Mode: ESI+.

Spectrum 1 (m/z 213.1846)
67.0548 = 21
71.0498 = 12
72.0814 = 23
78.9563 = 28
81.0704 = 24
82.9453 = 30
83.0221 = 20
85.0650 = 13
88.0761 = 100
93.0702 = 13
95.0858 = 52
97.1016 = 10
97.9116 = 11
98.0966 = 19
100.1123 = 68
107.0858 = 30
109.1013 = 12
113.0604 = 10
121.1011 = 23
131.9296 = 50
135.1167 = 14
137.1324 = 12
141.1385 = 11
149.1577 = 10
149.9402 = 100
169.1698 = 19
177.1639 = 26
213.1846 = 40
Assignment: Neutral losses: 2 H2O to 177.1639. Main product ions: 177.1639 C13H21+, 107.0858 C8H11+, 95.0858 C7H11+. Ion C13H25O2+, likely [M+H]+ of C13H24O2; structure open. Much of the strong signal is not assigned to this ion. tR 280 s.

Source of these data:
Organism: Homo sapiens
Mass spectrometer: Q Exactive
Sample metadata: material: blood plasma
Project: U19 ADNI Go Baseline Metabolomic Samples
